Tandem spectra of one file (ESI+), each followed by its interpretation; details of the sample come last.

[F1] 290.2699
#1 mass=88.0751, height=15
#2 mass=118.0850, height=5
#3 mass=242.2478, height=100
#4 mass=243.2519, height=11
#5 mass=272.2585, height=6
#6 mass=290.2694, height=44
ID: Ion C16H36NO3+, likely [M+H]+ of C16H35NO3; structure open. Confidence 0.81. Retention 2.5 min.
Peak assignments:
88.0751 = C4H10NO+
242.2478 = C15H32NO+ loss of CH4O2
272.2585 = C16H34NO2+ loss of H2O
290.2694 = C16H36NO3+ precursor
Structure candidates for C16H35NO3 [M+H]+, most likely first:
N,N-bis(2-hydroxyethyl)dodecan-1-amine oxide, CCCCCCCCCCCC[N+]([O-])(CCO)CCO, p=0.30
other, p=0.70

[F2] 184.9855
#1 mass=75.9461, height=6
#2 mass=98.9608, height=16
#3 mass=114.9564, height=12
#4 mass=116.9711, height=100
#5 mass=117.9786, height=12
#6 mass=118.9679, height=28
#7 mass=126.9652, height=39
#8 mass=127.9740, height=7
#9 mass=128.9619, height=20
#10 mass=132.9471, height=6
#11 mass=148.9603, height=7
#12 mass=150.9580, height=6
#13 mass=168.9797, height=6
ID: Likely inorganic or metal-containing ion. Confidence 0.80. Retention 5.4 min.

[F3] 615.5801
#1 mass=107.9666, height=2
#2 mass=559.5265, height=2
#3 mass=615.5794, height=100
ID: The ion is C38H76N2NaO2+. Another ion of the same compound would help confirm this. Retention 5.7 min.

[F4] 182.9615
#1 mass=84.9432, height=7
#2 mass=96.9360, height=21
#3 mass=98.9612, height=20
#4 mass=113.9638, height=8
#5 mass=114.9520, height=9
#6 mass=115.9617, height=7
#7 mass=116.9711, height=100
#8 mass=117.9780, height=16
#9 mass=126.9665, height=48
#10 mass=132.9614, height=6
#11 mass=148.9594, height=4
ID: Likely inorganic or metal-containing ion. Confidence 0.80. Retention 6.3 min.

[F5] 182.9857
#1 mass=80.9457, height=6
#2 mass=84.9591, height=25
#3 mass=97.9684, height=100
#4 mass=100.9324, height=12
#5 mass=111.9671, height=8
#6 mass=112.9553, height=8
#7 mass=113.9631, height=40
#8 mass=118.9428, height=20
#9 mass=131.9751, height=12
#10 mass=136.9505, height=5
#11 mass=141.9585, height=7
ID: Likely inorganic or metal-containing ion. Confidence 0.80. Retention 8.4 min.

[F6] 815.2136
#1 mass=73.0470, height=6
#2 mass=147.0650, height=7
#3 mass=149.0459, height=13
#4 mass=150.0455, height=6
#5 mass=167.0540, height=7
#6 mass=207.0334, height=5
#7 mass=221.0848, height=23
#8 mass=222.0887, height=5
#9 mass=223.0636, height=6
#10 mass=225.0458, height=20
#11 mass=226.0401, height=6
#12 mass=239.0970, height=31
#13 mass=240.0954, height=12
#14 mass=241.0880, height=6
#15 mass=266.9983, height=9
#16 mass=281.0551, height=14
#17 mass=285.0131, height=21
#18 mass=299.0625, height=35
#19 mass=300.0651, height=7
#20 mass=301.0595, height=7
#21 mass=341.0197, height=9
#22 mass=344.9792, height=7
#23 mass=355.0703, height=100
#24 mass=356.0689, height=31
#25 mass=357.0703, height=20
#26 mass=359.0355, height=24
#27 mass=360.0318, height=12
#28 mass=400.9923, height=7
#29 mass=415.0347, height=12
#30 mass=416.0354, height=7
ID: Likely siloxane background ion. Confidence 0.95. Retention 12.2 min.

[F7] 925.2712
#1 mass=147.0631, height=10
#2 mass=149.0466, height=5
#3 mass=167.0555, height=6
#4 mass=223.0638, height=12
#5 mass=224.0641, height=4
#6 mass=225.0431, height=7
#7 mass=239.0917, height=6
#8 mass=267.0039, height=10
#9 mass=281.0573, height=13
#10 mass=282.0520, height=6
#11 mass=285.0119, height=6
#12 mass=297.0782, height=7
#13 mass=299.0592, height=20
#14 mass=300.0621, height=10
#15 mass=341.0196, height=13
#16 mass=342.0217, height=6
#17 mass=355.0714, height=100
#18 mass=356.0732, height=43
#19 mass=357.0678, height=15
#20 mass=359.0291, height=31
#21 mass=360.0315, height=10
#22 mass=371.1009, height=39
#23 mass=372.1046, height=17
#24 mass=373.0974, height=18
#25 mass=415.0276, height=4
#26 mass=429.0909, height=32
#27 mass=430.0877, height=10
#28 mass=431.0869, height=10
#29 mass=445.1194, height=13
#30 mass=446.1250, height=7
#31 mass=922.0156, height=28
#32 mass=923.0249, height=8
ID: Likely siloxane background ion. Confidence 0.95. Retention 12.7 min.

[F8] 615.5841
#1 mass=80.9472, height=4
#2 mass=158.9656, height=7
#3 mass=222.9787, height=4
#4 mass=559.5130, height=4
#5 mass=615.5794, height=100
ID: The ion is C38H76N2NaO2+. Another ion of the same compound would help confirm this. Retention 13.6 min.

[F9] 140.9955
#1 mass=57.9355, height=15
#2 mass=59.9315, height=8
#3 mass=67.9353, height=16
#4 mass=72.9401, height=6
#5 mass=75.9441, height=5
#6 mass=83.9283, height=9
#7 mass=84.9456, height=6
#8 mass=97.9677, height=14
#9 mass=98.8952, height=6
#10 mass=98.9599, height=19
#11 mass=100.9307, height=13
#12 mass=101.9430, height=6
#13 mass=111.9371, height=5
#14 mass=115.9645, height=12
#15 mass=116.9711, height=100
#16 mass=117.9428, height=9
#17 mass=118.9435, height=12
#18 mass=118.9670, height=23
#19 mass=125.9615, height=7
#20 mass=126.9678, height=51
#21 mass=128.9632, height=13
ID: Likely inorganic or metal-containing ion. Confidence 0.80. Retention 14.4 min.

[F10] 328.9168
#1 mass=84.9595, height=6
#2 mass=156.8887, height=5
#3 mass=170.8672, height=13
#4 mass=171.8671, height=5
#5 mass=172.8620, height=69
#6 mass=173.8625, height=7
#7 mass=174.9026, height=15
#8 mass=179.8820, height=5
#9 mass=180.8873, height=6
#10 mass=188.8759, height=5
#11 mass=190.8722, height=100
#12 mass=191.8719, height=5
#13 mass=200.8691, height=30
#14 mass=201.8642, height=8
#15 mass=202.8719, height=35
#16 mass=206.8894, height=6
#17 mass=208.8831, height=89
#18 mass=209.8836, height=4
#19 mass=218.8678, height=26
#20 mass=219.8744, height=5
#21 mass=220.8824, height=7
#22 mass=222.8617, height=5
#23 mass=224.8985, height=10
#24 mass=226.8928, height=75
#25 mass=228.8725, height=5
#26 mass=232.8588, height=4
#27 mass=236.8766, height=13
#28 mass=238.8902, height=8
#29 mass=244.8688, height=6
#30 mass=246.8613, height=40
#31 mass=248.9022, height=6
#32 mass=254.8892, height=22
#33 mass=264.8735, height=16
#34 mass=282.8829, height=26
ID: Likely inorganic or metal-containing ion. Confidence 0.80. Retention 14.6 min.

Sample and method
Instrument: maXis
This injection: run type: blank
Dataset: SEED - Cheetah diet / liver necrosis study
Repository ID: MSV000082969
